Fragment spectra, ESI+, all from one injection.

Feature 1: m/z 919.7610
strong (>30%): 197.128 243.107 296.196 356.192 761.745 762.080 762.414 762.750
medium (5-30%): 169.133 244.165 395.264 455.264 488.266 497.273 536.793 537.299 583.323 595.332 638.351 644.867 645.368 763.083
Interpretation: Fragments with one fitting formula: 169.133 C9H17N2O+. Formula: undetermined. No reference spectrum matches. Eluted at 4.8 min.

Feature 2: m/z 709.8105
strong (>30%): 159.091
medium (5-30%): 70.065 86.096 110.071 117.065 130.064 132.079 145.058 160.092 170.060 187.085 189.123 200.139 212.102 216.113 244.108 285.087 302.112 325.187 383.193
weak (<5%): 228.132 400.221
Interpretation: Fragments with one fitting formula: 130.064 C9H8N+, 86.096 C5H12N+, 70.065 C4H8N+. Commonly read as 130.064 (indole methylene), though other structures fit. Formula: undetermined. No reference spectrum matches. Eluted at 3.9 min.

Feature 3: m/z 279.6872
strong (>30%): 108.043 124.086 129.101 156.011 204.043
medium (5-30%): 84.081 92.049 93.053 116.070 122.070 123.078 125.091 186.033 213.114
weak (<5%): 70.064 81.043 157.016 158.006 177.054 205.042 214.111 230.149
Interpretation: Formula: undetermined. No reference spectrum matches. Eluted at 3.0 min.

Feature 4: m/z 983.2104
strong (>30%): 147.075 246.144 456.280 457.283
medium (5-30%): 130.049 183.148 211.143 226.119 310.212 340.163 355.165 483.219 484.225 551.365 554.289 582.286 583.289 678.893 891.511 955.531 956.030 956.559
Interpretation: Fragments with one fitting formula: 147.075 C5H11N2O3+, 130.049 C5H8NO3+. Formula: undetermined. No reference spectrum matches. Eluted at 4.2 min.

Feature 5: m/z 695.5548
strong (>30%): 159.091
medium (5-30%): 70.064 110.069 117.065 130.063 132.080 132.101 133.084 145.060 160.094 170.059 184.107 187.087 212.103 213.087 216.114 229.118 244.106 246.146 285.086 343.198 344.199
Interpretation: Fragments with one fitting formula: 159.091 C10H11N2+, 132.080 C9H10N+, 130.063 C9H8N+, 117.065 C4H9N2O2+, 70.064 C4H8N+. Commonly read as 159.091 (tryptophan immonium), though other structures fit. Formula: undetermined. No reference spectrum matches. Eluted at 4.0 min.

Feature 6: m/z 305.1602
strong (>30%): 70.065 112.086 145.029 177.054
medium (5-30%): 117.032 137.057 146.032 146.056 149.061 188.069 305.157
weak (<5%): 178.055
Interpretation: Ion C15H21N4O3+, likely [M+H]+ of C15H20N4O3; structure open. Class: Cinnamic acids and derivatives. Eluted at 2.9 min.
Ranked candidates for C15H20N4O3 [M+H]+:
  COc1cc(C=CC(=O)NC2CCCN2C(=N)N)ccc1O (in silico), p=0.17
  COc1ccc(C=CC(=O)NC2CCCN2C(=N)N)cc1O, p=0.06
  other, p=0.77
Peaks:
  70.065: C4H8N+
  112.086: C5H10N3+
  177.054: C10H9O3+
  188.069: C11H10NO2+
  305.157: C15H21N4O3+ (precursor)

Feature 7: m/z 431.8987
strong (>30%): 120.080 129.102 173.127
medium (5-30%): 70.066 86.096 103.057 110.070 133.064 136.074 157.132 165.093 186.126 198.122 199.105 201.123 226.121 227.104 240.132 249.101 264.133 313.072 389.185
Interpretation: Fragments with one fitting formula: 129.102 C6H13N2O+, 120.080 C8H10N+, 86.096 C5H12N+. Commonly read as 120.080 (phenylalanine immonium), though other structures fit. Formula: undetermined. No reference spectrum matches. Eluted at 3.7 min.

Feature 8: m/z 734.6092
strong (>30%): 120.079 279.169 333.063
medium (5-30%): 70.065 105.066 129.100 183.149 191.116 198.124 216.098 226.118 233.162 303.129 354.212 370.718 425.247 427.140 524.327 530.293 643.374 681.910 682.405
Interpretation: Fragments with one fitting formula: 120.079 C8H10N+, 70.065 C4H8N+. Commonly read as 120.079 (phenylalanine immonium), though other structures fit. Formula: undetermined. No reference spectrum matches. Eluted at 4.4 min.

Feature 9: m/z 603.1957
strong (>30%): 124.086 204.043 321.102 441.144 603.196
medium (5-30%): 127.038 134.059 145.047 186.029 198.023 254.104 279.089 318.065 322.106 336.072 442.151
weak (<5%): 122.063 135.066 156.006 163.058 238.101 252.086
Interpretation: [M+H]+ of C24H34N4O12S; a weak lead is Cc1cc(C)nc(NS(=O)(=O)c2ccc(NC3OC(CO)C(OC4OC(CO)C(O)C(O)C4O)C(O)C3O)cc2)n1 or something close to it. Class: Benzene and substituted derivatives. Eluted at 1.2 min.
Ranked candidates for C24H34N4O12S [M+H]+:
  Cc1cc(C)nc(NS(=O)(=O)c2ccc(NC3OC(CO)C(OC4OC(CO)C(O)C(O)C4O)C(O)C3O)cc2)n1, p=0.61
  other, p=0.39
Peaks:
  122.063: C4H12NOS+
  124.086: C6H10N3+
  127.038: C6H7O3+
  134.059: C8H8NO+
  135.066: C6H7N4+
  198.023: C4H8NO8+
  252.086: C12H14NO5+
  254.104: C9H20NO5S+
  279.089: C12H15N4O2S+
  336.072: C12H18NO8S+
  442.151: C20H28NO8S+
  603.196: C24H35N4O12S+ (precursor)

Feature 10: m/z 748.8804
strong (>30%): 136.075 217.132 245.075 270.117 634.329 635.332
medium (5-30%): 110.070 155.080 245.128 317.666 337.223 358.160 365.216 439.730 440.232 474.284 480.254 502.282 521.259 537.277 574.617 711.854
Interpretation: Fragments with one fitting formula: 110.070 C5H8N3+. Formula: undetermined. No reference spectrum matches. Eluted at 4.4 min.

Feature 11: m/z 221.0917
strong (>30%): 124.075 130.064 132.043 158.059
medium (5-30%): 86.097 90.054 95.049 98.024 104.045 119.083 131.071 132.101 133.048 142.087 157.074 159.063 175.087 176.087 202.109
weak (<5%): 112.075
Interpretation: [M+H]+ of C11H12N2O3; best candidate, uncertain: Oxindolylalanine, NC(CC1C(=O)Nc2ccccc21)C(=O)O. Eluted at 0.6 min.
Ranked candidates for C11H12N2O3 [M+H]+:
  Oxindolylalanine, NC(CC1C(=O)Nc2ccccc21)C(=O)O, p=0.53
  2-amino-3-(3-hydroxyindol-3-yl)propanoic acid, NC(CC1(O)C=Nc2ccccc21)C(=O)O, p=0.03
  NC1CC2(O)C(O)c3ccccc3N2C1=O (in silico), p=0.03
  other, p=0.41
Peaks:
  90.054: C3H8NO2+
  95.049: C6H7O+
  112.075: C6H10NO+
  124.075: C7H10NO+ (loss of C4H3NO2)
  130.064: C9H8N+ (loss of C2H5NO3)
  132.043: C8H6NO+ (loss of C3H7NO2)
  158.059: C10H8NO+ (loss of CH5NO2)

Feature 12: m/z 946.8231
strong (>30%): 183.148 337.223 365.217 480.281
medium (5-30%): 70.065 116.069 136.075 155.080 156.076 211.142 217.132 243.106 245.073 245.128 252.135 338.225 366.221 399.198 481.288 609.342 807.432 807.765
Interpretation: Fragments with one fitting formula: 116.069 C5H10NO2+, 70.065 C4H8N+. Formula: undetermined. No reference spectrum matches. Eluted at 4.7 min.

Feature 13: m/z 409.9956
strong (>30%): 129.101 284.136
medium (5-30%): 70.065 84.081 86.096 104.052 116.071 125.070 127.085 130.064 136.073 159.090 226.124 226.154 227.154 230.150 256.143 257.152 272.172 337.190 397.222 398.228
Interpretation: Fragments with one fitting formula: 159.090 C10H11N2+, 130.064 C9H8N+, 116.071 C5H10NO2+, 86.096 C5H12N+, 84.081 C5H10N+, 70.065 C4H8N+. Commonly read as 86.096 (leucine or isoleucine immonium), though other structures fit. Formula: undetermined. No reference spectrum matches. Eluted at 3.8 min.

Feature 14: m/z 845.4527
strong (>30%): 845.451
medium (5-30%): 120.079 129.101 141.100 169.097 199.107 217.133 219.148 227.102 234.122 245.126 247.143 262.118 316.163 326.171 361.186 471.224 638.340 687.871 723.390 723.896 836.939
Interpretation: Fragments with one fitting formula: 120.079 C8H10N+. Commonly read as 120.079 (phenylalanine immonium), though other structures fit. Formula: undetermined. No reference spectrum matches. Eluted at 4.9 min.

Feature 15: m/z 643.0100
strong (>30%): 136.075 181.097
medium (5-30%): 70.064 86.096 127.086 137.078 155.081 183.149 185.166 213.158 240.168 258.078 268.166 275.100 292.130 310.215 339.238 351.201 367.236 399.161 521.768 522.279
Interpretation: Fragments with one fitting formula: 86.096 C5H12N+, 70.064 C4H8N+. Formula: undetermined. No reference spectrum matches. Eluted at 4.1 min.

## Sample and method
Source given for the study: food metagenome
Acquired on: maXis
Material: food
Method: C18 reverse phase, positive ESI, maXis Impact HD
Extract: ethanol-water
Project: GFOP - Food - Plate1-26;28
